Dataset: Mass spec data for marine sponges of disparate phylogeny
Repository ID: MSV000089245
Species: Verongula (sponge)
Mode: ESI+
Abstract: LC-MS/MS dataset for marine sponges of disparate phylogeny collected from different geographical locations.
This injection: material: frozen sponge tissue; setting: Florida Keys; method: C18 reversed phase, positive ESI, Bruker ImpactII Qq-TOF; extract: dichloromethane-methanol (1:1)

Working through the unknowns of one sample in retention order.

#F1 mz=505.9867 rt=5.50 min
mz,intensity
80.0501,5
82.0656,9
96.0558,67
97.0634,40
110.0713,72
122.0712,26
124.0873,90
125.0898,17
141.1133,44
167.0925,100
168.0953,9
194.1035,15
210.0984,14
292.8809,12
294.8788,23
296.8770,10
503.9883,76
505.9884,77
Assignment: Fragments with one fitting formula: 141.1133 C6H13N4+, 122.0712 C6H8N3+, 110.0713 C5H8N3+, 82.0656 C5H8N+. Formula: undetermined. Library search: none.

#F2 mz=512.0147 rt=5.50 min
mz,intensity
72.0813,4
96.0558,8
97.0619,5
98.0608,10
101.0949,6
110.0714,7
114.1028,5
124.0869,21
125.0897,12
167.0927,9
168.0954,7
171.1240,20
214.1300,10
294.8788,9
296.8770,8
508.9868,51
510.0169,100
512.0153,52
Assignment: Fragments with one fitting formula: 171.1240 C7H15N4O+, 124.0869 C6H10N3+, 110.0714 C5H8N3+, 98.0608 C5H8NO+. Formula: undetermined. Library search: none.

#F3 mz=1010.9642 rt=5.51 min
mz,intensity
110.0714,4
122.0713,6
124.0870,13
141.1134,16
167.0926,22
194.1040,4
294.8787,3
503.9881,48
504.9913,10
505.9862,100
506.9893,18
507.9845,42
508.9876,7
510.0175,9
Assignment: Possibly a dimer of the ion at 505.9862. Fragments with one fitting formula: 141.1134 C6H13N4+, 124.0870 C6H10N3+, 122.0713 C6H8N3+. Formula: undetermined. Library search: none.

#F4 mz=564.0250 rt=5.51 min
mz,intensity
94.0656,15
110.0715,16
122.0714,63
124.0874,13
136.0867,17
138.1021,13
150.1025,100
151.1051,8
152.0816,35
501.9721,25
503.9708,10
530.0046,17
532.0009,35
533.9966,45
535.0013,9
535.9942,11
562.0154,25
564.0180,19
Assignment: Precursor loses C2H4 to 535.9942, CH4O to 532.0009. Fragments with one fitting formula: 152.0816 C7H10N3O+, 150.1025 C8H12N3+, 138.1021 C7H12N3+, 136.0867 C7H10N3+, 122.0714 C6H8N3+, 94.0656 C6H8N+. Formula: undetermined. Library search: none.

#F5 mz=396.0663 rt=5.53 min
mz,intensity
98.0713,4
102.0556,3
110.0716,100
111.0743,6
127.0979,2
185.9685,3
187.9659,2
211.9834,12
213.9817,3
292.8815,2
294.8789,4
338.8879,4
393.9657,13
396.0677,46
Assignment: Likely formula C15H18BrN5O3 ([M+H]+, ion C15H19BrN5O3+). Estimated probability 0.73.
Peaks:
110.0716 C5H8N3+
211.9834 C9H9BrO+•
396.0677 C15H19BrN5O3+ precursor
Possible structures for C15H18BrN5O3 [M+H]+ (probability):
COc1ccc(CC(=NO)C(=O)NCCc2c[nH]c(=N)[nH]2)cc1Br (in silico): 14%
none of these: 86%

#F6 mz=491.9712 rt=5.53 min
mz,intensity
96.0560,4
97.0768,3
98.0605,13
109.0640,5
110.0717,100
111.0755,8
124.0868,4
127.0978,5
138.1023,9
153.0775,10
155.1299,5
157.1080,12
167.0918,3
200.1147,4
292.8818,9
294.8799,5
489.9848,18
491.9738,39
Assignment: Fragments with one fitting formula: 157.1080 C6H13N4O+, 138.1023 C7H12N3+, 127.0978 C5H11N4+, 98.0605 C5H8NO+. Formula: undetermined. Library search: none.

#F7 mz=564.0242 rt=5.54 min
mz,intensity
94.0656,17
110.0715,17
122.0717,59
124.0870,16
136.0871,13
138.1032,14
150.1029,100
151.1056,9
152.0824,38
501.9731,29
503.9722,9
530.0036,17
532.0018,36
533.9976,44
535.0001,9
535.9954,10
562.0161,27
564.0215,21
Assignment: Fragments with one fitting formula: 136.0871 C7H10N3+, 124.0870 C6H10N3+, 94.0656 C6H8N+. Formula: undetermined. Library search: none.

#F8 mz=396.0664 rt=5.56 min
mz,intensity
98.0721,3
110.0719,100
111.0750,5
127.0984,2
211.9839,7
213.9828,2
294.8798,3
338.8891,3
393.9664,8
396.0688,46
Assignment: Likely formula C15H18BrN5O3 ([M+H]+, ion C15H19BrN5O3+). Estimated probability 0.74.
Peaks:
110.0719 C5H8N3+
396.0688 C15H19BrN5O3+ precursor
Possible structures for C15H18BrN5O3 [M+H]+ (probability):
COc1ccc(CC(=NO)C(=O)NCCc2c[nH]c(=N)[nH]2)cc1Br (in silico): 14%
none of these: 86%

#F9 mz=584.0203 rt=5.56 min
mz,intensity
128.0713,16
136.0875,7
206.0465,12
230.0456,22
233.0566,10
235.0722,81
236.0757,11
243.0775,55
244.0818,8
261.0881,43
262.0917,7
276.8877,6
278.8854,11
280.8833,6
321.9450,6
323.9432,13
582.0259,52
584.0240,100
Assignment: Fragments with one fitting formula: 128.0713 C6H10NO2+. Formula: undetermined. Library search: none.

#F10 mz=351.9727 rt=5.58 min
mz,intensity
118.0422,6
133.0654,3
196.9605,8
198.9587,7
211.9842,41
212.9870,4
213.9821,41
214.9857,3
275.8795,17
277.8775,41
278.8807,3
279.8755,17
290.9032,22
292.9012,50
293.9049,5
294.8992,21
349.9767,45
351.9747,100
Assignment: Likely inorganic or metal-containing ion. Estimated probability 0.80.

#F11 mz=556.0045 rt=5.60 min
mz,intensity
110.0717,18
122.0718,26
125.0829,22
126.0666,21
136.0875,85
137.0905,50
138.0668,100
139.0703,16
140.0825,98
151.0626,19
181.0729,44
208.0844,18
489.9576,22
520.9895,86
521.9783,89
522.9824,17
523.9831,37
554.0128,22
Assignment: Formula: undetermined. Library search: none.

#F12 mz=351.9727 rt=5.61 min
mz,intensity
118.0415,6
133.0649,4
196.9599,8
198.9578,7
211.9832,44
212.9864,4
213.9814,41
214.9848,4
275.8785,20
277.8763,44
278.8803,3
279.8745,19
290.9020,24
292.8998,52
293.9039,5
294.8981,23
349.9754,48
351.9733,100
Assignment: Likely inorganic or metal-containing ion. Estimated probability 0.80.

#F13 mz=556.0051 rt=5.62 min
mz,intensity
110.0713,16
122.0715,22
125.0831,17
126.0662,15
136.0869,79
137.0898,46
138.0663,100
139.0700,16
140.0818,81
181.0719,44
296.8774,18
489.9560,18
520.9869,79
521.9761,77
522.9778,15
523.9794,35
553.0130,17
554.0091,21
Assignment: Precursor loses CH4O to 523.9794. Fragments with one fitting formula: 140.0818 C6H10N3O+, 138.0663 C6H8N3O+, 136.0869 C7H10N3+, 126.0662 C5H8N3O+, 110.0713 C5H8N3+. Formula: undetermined. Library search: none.

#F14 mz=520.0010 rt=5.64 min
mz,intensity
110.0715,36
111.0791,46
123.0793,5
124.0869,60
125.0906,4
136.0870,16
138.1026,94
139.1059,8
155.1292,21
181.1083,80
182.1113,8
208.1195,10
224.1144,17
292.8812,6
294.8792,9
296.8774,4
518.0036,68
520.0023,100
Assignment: Fragments with one fitting formula: 155.1292 C7H15N4+, 138.1026 C7H12N3+, 136.0870 C7H10N3+, 124.0869 C6H10N3+. Formula: undetermined. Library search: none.

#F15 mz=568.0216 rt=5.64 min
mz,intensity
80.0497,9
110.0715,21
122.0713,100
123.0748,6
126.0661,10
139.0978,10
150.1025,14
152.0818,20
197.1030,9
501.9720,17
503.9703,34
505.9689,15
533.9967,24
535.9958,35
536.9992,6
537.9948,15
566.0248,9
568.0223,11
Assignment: Precursor loses CH4O to 535.9958. Fragments with one fitting formula: 152.0818 C7H10N3O+, 150.1025 C8H12N3+, 139.0978 C6H11N4+, 126.0661 C5H8N3O+, 122.0713 C6H8N3+, 80.0497 C5H6N+. Formula: undetermined. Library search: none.

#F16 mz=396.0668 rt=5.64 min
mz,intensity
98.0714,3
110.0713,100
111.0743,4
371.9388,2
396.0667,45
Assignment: Likely formula C15H18BrN5O3 ([M+H]+, ion C15H19BrN5O3+). Estimated probability 0.76.
Peaks:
110.0713 C5H8N3+
396.0667 C15H19BrN5O3+ precursor
Possible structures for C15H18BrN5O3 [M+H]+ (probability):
COc1ccc(CC(=NO)C(=O)NCCc2c[nH]c(=N)[nH]2)cc1Br (in silico): 14%
none of these: 86%

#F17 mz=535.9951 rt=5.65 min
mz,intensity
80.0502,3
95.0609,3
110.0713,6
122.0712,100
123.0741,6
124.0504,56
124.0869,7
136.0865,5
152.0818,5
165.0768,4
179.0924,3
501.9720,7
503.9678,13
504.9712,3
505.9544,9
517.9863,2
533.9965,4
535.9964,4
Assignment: Precursor loses CH4O to 503.9678. Fragments with one fitting formula: 152.0818 C7H10N3O+, 136.0865 C7H10N3+, 124.0869 C6H10N3+, 124.0504 C5H6N3O+, 122.0712 C6H8N3+, 110.0713 C5H8N3+. Candidate ion formulas, none certain: C17H16BrFN3O11+, score 0.18. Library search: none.

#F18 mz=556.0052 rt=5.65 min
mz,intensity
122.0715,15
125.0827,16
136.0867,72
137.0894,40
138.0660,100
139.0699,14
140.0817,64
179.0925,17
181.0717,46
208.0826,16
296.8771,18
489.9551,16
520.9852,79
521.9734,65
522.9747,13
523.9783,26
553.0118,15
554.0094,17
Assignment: Precursor loses CH4O to 523.9783. Fragments with one fitting formula: 140.0817 C6H10N3O+, 138.0660 C6H8N3O+, 136.0867 C7H10N3+. Formula: undetermined. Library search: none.

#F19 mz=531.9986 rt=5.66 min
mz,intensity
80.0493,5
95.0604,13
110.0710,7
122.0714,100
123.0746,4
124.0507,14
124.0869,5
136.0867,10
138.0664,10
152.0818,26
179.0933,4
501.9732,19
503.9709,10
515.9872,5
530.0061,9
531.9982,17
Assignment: Fragments with one fitting formula: 152.0818 C7H10N3O+, 138.0664 C6H8N3O+, 136.0867 C7H10N3+, 124.0507 C5H6N3O+, 122.0714 C6H8N3+, 110.0710 C5H8N3+, 95.0604 C5H7N2+. Formula: undetermined. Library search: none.

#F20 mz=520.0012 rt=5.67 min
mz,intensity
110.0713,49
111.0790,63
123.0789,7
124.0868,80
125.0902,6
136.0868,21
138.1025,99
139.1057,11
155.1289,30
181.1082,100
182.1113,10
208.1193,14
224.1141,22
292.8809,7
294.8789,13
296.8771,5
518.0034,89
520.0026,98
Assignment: Fragments with one fitting formula: 155.1289 C7H15N4+, 138.1025 C7H12N3+, 136.0868 C7H10N3+, 124.0868 C6H10N3+, 110.0713 C5H8N3+. Formula: undetermined. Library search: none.

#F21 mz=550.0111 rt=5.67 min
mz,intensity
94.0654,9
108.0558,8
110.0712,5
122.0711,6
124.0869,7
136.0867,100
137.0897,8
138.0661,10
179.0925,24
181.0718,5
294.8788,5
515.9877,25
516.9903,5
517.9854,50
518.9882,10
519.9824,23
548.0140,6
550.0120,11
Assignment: Precursor loses CH4O to 517.9854. Fragments with one fitting formula: 138.0661 C6H8N3O+, 136.0867 C7H10N3+, 124.0869 C6H10N3+, 122.0711 C6H8N3+, 110.0712 C5H8N3+, 108.0558 C5H6N3+, 94.0654 C6H8N+. Formula: undetermined. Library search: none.

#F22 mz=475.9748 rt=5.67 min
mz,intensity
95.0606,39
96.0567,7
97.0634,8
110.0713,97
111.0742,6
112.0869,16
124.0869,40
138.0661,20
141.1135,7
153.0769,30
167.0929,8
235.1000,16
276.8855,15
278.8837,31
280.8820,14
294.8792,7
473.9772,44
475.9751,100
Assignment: Fragments with one fitting formula: 141.1135 C6H13N4+, 138.0661 C6H8N3O+, 124.0869 C6H10N3+, 112.0869 C5H10N3+, 110.0713 C5H8N3+, 95.0606 C5H7N2+. Formula: undetermined. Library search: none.

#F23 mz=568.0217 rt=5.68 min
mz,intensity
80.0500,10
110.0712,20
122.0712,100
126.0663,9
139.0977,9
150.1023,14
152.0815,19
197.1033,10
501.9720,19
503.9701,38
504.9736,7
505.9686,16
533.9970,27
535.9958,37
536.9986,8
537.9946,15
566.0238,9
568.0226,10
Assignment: Precursor loses CH4O to 535.9958. Fragments with one fitting formula: 152.0815 C7H10N3O+, 150.1023 C8H12N3+, 139.0977 C6H11N4+, 126.0663 C5H8N3O+, 122.0712 C6H8N3+, 110.0712 C5H8N3+, 80.0500 C5H6N+. Formula: undetermined. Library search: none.

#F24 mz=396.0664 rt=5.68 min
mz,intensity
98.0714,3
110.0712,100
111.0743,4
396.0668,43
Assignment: Likely formula C15H18BrN5O3 ([M+H]+, ion C15H19BrN5O3+). Estimated probability 0.76.
Peaks:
110.0712 C5H8N3+
396.0668 C15H19BrN5O3+ precursor
Possible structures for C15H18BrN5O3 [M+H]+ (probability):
COc1ccc(CC(=NO)C(=O)NCCc2c[nH]c(=N)[nH]2)cc1Br (in silico): 14%
none of these: 86%

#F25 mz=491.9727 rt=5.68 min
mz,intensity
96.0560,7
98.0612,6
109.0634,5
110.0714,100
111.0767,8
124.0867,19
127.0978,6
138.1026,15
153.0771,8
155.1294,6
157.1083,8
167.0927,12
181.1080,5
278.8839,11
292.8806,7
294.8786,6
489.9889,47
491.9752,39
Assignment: Fragments with one fitting formula: 157.1083 C6H13N4O+, 138.1026 C7H12N3+, 127.0978 C5H11N4+, 124.0867 C6H10N3+, 110.0714 C5H8N3+. Formula: undetermined. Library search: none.
